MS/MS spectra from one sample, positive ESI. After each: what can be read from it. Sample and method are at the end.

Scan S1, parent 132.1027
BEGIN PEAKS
86.0961  100 C5H12N+ loss of CH2O2
87.0975  8
88.0043  9
88.0249  10
92.9455  5
97.0088  7
106.0216  9
111.0213  19
113.9663  9
115.9612  8
120.0229  10
121.0053  7
122.9644  6
132.1028  71 C6H14NO2+ (precursor)
END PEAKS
Likely formula C6H13NO2 ([M+H]+, ion C6H14NO2+). Likely class: Carboxylic acids and derivatives. A better scan would help confirm this. (p = 0.93). Observed at 9.6 min.
Candidates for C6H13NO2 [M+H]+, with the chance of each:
- Leucine, CC(C)CC(N)C(=O)O (0.39)
- Isoleucine, CCC(C)C(N)C(=O)O (0.11)
- something else (0.50)

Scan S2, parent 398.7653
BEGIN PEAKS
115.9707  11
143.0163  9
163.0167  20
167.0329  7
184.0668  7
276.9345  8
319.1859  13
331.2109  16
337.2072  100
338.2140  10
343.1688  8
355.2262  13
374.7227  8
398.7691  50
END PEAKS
Unknown. Observed at 9.9 min.

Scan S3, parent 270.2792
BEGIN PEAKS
115.9623  12
127.0368  9
158.0444  6
172.9356  5
174.9034  5
176.9787  6
188.9467  6
217.0438  6
228.2334  100 C14H30NO+ loss of C3H6
229.2327  7
237.9779  6
251.2348  6
252.9348  6
270.2817  66 C17H36NO+ (precursor)
END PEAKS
Best ion formula, uncertain: C17H36NO+. (p = 0.85). Observed at 10.2 min.
Candidates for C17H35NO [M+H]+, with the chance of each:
- N-(propan-2-yl)tetradecanamide, CCCCCCCCCCCCCC(=O)NC(C)C (0.14)
- 12-methyl-N-propan-2-yltridecanamide, CC(C)CCCCCCCCCCC(=O)NC(C)C (0.05)
- something else (0.81)

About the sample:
MS platform: maXis
Sample: run type: blank
Data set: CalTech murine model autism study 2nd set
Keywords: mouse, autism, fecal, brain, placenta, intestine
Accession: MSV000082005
